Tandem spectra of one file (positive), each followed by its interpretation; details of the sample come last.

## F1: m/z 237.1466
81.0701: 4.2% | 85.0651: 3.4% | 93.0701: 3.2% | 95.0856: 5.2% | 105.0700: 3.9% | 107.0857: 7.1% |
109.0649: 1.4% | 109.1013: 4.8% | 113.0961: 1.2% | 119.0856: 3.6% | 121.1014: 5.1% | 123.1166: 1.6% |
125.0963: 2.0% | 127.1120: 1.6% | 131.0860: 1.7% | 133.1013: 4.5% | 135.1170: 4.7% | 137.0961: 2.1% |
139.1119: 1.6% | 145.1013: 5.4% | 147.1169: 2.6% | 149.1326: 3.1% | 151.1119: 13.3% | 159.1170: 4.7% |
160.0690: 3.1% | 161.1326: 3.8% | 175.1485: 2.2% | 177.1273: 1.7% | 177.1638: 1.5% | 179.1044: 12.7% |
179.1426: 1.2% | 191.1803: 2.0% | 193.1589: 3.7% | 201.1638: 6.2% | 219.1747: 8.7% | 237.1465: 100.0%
Best ion formula, uncertain: C12H22NaO3+. This spectrum alone may not be enough to confirm it. Elutes at 154 s.
Peaks: 81.0701: C6H9+ | 85.0651: C5H9O+ | 93.0701: C7H9+ | 95.0856: C7H11+ | 105.0700: C8H9+ | 107.0857: C8H11+ | 109.0649: C7H9O+ | 109.1013: C8H13+ | 113.0961: C7H13O+ | 119.0856: C9H11+ | 121.1014: C9H13+ | 123.1166: C9H15+ | 125.0963: C8H13O+ | 127.1120: C8H15O+ | 131.0860: C10H11+ | 133.1013: C10H13+ | 135.1170: C10H15+ | 137.0961: C9H13O+ | 139.1119: C9H15O+ (C3H7NaO2 lost) | 145.1013: C11H13+ (CH9NaO3 lost) | 147.1169: C11H15+ (CH7NaO3 lost) | 149.1326: C11H17+ (CH5NaO3 lost) | 151.1119: C10H15O+ (C2H7NaO2 lost) | 159.1170: C12H15+ (H7NaO3 lost) | 161.1326: C12H17+ (H5NaO3 lost) | 177.1273: C12H17O+ (H5NaO2 lost) | 179.1044: C9H16NaO2+ (C3H6O lost) | 179.1426: C12H19O+ (H3NaO2 lost) | 237.1465: precursor

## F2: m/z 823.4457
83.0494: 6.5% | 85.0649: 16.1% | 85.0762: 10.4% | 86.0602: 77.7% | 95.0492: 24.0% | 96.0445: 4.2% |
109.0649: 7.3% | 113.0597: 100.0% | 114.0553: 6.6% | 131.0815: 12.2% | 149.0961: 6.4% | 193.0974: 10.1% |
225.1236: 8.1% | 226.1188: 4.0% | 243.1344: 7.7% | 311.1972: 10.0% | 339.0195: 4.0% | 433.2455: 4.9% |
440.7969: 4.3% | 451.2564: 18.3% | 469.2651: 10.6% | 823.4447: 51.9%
Fragments with one fitting formula: 149.0961 C10H13O+, 131.0815 C5H11N2O2+, 114.0553 C5H8NO2+, 113.0597 C6H9O2+, 109.0649 C7H9O+, 95.0492 C6H7O+, 86.0602 C4H8NO+, 85.0762 C4H9N2+, 85.0649 C5H9O+, 83.0494 C5H7O+. No formula scored well. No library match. Elutes at 157 s.

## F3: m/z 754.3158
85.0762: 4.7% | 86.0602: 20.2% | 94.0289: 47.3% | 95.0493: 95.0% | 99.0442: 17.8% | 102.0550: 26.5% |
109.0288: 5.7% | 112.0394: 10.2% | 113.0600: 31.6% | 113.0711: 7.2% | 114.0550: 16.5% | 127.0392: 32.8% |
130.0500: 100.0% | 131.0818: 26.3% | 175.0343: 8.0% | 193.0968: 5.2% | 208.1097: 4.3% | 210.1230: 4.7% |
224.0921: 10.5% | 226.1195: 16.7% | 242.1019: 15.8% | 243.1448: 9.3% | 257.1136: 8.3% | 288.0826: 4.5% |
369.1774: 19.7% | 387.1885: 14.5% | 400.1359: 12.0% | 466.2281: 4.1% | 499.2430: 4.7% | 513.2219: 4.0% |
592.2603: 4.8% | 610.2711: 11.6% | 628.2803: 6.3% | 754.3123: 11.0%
Fragments with one fitting formula: 131.0818 C5H11N2O2+, 130.0500 C5H8NO3+, 127.0392 C6H7O3+, 114.0550 C5H8NO2+, 113.0711 C5H9N2O+, 113.0600 C6H9O2+, 112.0394 C5H6NO2+, 109.0288 C6H5O2+, 102.0550 C4H8NO2+, 99.0442 C5H7O2+, 95.0493 C6H7O+, 94.0289 C5H4NO+, 86.0602 C4H8NO+. Ranked ion formulas (unconfirmed): C33H48N5O15+, score 0.15. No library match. Elutes at 155 s.

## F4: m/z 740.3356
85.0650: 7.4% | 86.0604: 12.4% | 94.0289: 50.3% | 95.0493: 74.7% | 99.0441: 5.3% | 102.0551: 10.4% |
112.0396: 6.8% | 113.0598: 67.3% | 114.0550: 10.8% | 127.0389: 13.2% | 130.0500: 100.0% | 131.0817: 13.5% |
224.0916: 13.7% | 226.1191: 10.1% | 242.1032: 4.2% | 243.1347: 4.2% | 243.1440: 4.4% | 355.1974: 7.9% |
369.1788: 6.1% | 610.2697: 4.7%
Fragments with one fitting formula: 131.0817 C5H11N2O2+, 130.0500 C5H8NO3+, 127.0389 C6H7O3+, 114.0550 C5H8NO2+, 113.0598 C6H9O2+, 112.0396 C5H6NO2+, 102.0551 C4H8NO2+, 99.0441 C5H7O2+, 95.0493 C6H7O+, 94.0289 C5H4NO+, 86.0604 C4H8NO+, 85.0650 C5H9O+. Ranked ion formulas (unconfirmed): C33H50N5O14+, score 0.36; C45H46N3O7+, score 0.23. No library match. Elutes at 153 s.

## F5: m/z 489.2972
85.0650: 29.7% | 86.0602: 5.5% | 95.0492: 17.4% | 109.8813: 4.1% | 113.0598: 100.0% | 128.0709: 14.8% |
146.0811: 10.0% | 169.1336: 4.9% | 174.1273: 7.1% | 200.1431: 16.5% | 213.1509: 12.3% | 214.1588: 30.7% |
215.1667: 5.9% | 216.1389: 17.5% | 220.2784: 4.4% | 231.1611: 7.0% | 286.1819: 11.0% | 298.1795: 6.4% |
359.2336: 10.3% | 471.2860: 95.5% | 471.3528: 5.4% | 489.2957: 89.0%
Best ion formula, uncertain: C27H41N2O6+. Elutes at 160 s.
Peaks: 85.0650: C5H9O+ | 86.0602: C4H8NO+ | 95.0492: C6H7O+ | 113.0598: C6H9O2+ | 128.0709: C6H10NO2+ | 146.0811: C6H12NO3+ | 169.1336: C9H17N2O+ | 174.1273: C12H16N+ | 200.1431: C14H18N+ | 213.1509: C15H19N+• | 214.1588: C15H20N+ | 216.1389: C14H18NO+ | 298.1795: C19H24NO2+ | 359.2336: C21H31N2O3+ | 471.2860: C27H39N2O5+ (H2O lost) | 489.2957: precursor

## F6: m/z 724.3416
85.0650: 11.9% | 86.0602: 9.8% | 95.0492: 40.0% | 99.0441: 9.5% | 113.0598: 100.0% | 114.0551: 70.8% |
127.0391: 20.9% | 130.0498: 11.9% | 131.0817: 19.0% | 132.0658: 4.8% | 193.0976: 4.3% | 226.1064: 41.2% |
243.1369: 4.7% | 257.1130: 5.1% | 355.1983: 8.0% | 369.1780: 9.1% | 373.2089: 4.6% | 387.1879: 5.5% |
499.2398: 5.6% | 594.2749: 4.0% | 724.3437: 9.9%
Fragments with one fitting formula: 131.0817 C5H11N2O2+, 130.0498 C5H8NO3+, 127.0391 C6H7O3+, 114.0551 C5H8NO2+, 113.0598 C6H9O2+, 99.0441 C5H7O2+, 95.0492 C6H7O+, 86.0602 C4H8NO+, 85.0650 C5H9O+. Ranked ion formulas (unconfirmed): C33H50N5O13+, score 0.10. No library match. Elutes at 155 s.

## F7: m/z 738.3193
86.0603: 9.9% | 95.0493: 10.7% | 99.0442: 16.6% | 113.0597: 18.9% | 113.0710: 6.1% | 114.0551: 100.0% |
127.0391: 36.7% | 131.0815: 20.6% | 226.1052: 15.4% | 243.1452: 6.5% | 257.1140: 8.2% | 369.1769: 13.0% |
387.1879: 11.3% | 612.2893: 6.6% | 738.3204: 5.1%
Fragments with one fitting formula: 131.0815 C5H11N2O2+, 127.0391 C6H7O3+, 114.0551 C5H8NO2+, 113.0710 C5H9N2O+, 113.0597 C6H9O2+, 99.0442 C5H7O2+, 95.0493 C6H7O+, 86.0603 C4H8NO+. No formula scored well. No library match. Elutes at 157 s.

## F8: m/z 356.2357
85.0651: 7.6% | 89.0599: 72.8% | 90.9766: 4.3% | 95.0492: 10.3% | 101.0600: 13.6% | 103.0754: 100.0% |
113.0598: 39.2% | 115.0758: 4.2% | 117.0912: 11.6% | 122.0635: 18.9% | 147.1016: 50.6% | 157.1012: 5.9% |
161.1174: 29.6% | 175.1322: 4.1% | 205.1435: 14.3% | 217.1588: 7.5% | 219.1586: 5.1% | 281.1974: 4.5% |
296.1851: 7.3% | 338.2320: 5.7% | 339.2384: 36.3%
Fragments with one fitting formula: 157.1012 C12H13+, 147.1016 C7H15O3+, 117.0912 C6H13O2+, 113.0598 C6H9O2+, 103.0754 C5H11O2+, 101.0600 C5H9O2+, 95.0492 C6H7O+, 89.0599 C4H9O2+, 85.0651 C5H9O+. No formula scored well. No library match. Elutes at 161 s.

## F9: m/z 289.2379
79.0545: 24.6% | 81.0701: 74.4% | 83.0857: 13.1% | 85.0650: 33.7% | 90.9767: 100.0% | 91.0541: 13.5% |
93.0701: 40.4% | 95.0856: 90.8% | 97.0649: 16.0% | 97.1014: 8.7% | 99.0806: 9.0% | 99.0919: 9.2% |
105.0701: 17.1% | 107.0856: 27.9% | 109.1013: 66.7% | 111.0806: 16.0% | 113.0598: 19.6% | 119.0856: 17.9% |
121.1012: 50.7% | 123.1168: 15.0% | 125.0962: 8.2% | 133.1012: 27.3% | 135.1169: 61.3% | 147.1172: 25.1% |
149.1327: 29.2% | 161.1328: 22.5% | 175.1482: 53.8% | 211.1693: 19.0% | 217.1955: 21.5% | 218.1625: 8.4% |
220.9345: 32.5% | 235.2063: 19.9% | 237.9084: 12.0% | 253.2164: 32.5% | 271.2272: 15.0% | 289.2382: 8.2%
C16H33O4+; most likely C16H32O4 as [M+H]+. No structure assigned. Elutes at 159 s.
Peaks: 79.0545: C6H7+ | 81.0701: C6H9+ | 83.0857: C6H11+ | 85.0650: C5H9O+ | 91.0541: C7H7+ | 93.0701: C7H9+ | 95.0856: C7H11+ | 97.0649: C6H9O+ | 97.1014: C7H13+ | 99.0806: C6H11O+ | 105.0701: C8H9+ | 107.0856: C8H11+ | 109.1013: C8H13+ | 111.0806: C7H11O+ | 113.0598: C6H9O2+ | 119.0856: C9H11+ | 121.1012: C9H13+ | 123.1168: C9H15+ | 125.0962: C8H13O+ | 133.1012: C10H13+ | 135.1169: C10H15+ | 147.1172: C11H15+ | 149.1327: C11H17+ | 175.1482: C13H19+ | 211.1693: C13H23O2+ (C3H10O2 lost) | 217.1955: C16H25+ (H8O4 lost) | 235.2063: C16H27O+ (3 H2O lost) | 253.2164: C16H29O2+ (2 H2O lost) | 271.2272: C16H31O3+ (H2O lost) | 289.2382: precursor

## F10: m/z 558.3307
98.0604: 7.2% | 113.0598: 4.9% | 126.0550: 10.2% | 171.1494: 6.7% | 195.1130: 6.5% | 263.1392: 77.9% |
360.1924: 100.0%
[M+H]+ of C29H43N5O6; probably CC(C)C(N)C(=O)NC(C(=O)N1CCCC1C(=O)N1CCCC1C(=O)NC(Cc1ccccc1)C(=O)O)C(C)C or a near isomer. Elutes at 162 s.
Ranked candidates for C29H43N5O6 [M+H]+: CC(C)C(N)C(=O)NC(C(=O)N1CCCC1C(=O)N1CCCC1C(=O)NC(Cc1ccccc1)C(=O)O)C(C)C 76% | not listed 24%
Peaks: 98.0604: C5H8NO+ | 113.0598: C6H9O2+ | 126.0550: C6H8NO2+ | 171.1494: C9H19N2O+ | 195.1130: C10H15N2O2+ | 263.1392: C14H19N2O3+ | 360.1924: C19H26N3O4+

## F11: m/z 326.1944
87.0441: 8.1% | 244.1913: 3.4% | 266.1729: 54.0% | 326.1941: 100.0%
Best ion formula, uncertain: C15H29NNaO5+. Elutes at 163 s.
Peaks: 87.0441: C4H7O2+ | 244.1913: C13H26NO3+ (C2H3NaO2 lost) | 266.1729: C13H25NNaO3+ (C2H4O2 lost) | 326.1941: precursor

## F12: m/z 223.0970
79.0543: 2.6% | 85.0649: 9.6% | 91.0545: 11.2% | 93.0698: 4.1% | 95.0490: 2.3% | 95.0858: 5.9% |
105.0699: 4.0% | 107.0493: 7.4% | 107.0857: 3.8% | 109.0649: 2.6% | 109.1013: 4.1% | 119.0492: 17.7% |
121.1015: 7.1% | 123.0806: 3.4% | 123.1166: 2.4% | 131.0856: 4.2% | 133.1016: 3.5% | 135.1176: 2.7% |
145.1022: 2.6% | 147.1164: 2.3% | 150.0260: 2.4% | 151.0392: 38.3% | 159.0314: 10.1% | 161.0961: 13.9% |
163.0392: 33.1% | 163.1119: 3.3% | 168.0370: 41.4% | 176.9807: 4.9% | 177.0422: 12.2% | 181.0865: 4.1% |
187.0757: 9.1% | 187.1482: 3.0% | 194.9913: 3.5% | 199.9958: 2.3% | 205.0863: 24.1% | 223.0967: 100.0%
C12H15O4+; most likely C12H14O4 as [M+H]+. No structure assigned. Elutes at 166 s.
Ranked candidates for C12H14O4 [M+H]+: CC(C)(O)C1Cc2cc(C(=O)O)ccc2O1 9% | Graphostrin F, CC(=CCc1cc(C(=O)O)ccc1O)CO 6% | Terreprenphenol B, CC1(C)OC1Cc1cc(C(=O)O)ccc1O 4% | not listed 81%
Peaks: 79.0543: C6H7+ | 85.0649: C5H9O+ | 91.0545: C7H7+ | 93.0698: C7H9+ | 95.0490: C6H7O+ | 95.0858: C7H11+ | 105.0699: C8H9+ | 107.0493: C7H7O+ | 107.0857: C8H11+ | 109.0649: C7H9O+ | 109.1013: C8H13+ | 119.0492: C8H7O+ | 121.1015: C9H13+ | 123.0806: C8H11O+ | 123.1166: C9H15+ (C3O4 lost) | 131.0856: C10H11+ (C2H4O4 lost) | 133.1016: C10H13+ (C2H2O4 lost) | 135.1176: C10H15+ (C2O4 lost) | 145.1022: C11H13+ (CH2O4 lost) | 151.0392: C8H7O3+ (C4H8O lost) | 161.0961: C11H13O+ (CH2O3 lost) | 163.0392: C9H7O3+ (C3H8O lost) | 181.0865: C10H13O3+ (C2H2O lost) | 187.0757: C12H11O2+ (2 H2O lost) | 205.0863: C12H13O3+ (H2O lost) | 223.0967: precursor

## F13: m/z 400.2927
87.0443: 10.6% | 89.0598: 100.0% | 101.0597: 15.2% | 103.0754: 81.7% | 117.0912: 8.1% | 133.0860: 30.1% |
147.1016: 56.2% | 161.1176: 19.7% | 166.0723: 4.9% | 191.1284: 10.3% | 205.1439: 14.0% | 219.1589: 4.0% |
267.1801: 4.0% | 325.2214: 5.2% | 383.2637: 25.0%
C18H42NO8+; most likely C18H38O8 as [M+NH4]+. No structure assigned. Class: Organooxygen compounds. Elutes at 165 s.
Peaks: 87.0443: C4H7O2+ | 89.0598: C4H9O2+ | 101.0597: C5H9O2+ | 103.0754: C5H11O2+ | 117.0912: C6H13O2+ | 133.0860: C6H13O3+ | 147.1016: C7H15O3+ | 161.1176: C8H17O3+ | 191.1284: C9H19O4+ | 205.1439: C10H21O4+ | 219.1589: C11H23O4+ | 267.1801: C12H27O6+ | 325.2214: C15H33O7+ (C3H9NO lost) | 383.2637: C18H39O8+ (NH3 lost)

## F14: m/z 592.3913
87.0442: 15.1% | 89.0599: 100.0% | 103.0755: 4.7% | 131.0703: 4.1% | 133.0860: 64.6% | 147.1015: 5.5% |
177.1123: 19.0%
C26H58NO13+; most likely C26H54O13 as [M+NH4]+. No structure assigned. Elutes at 164 s.
Ranked candidates for C26H54O13 [M+NH4]+: CCOCCOCCOCCOCCOCCOCCOCCOCCOCCOCCOCCOCCO 43% | OCCOCCOCCOCCOCCOCCCCOCCOCCOCCOCCOCCOCCO 5% | not listed 52%
Peaks: 87.0442: C4H7O2+ | 89.0599: C4H9O2+ | 103.0755: C5H11O2+ | 131.0703: C6H11O3+ | 133.0860: C6H13O3+ | 147.1015: C7H15O3+ | 177.1123: C8H17O4+

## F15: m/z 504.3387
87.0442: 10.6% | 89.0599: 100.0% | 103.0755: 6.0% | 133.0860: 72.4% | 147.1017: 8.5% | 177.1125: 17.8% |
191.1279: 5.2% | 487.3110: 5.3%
Tentatively CCOCCOCCOCCOCCOCCOCCOCCOCCOCCOCCO (C22H46O11, [M+NH4]+). Elutes at 156 s.
Ranked candidates for C22H46O11 [M+NH4]+: CCOCCOCCOCCOCCOCCOCCOCCOCCOCCOCCO 62% | OCCOCCOCCOCCOCCCCOCCOCCOCCOCCOCCO 3% | not listed 35%
Peaks: 87.0442: C4H7O2+ | 89.0599: C4H9O2+ | 103.0755: C5H11O2+ | 133.0860: C6H13O3+ | 147.1017: C7H15O3+ | 177.1125: C8H17O4+ | 191.1279: C9H19O4+ | 487.3110: C22H47O11+ (NH3 lost)

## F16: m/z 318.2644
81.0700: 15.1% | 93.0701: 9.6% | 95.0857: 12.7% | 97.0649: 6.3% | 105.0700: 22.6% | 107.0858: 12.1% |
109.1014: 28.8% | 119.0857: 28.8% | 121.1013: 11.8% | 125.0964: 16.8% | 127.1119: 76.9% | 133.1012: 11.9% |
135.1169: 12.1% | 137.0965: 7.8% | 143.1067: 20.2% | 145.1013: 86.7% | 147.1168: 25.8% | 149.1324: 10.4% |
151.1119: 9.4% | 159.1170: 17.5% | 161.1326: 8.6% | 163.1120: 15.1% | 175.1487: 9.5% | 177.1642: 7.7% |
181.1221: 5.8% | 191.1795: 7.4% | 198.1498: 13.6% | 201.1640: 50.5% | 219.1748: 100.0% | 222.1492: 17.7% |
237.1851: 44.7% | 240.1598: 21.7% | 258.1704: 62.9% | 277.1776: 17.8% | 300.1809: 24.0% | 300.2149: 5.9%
C17H36NO4+; most likely C17H32O4 as [M+NH4]+. No structure assigned. Elutes at 160 s.
Peaks: 81.0700: C6H9+ | 93.0701: C7H9+ | 95.0857: C7H11+ | 97.0649: C6H9O+ | 105.0700: C8H9+ | 107.0858: C8H11+ | 109.1014: C8H13+ | 119.0857: C9H11+ | 121.1013: C9H13+ | 125.0964: C8H13O+ | 127.1119: C8H15O+ | 133.1012: C10H13+ | 135.1169: C10H15+ | 137.0965: C9H13O+ | 143.1067: C8H15O2+ | 145.1013: C11H13+ | 147.1168: C11H15+ | 149.1324: C11H17+ | 151.1119: C10H15O+ | 159.1170: C12H15+ | 161.1326: C12H17+ | 163.1120: C11H15O+ | 191.1795: C14H23+ | 201.1640: C15H21+ | 219.1748: C15H23O+ (C2H13NO3 lost) | 237.1851: C15H25O2+ (C2H11NO2 lost)

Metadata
Source: Eutypa lata
Instrument: Q Exactive
Preparation in this study: Fungal culture extracts analysed by LC-MS on a Q Exactive.
Sample: extract: culture extract
Title: Fungal siderophores with iron-addition
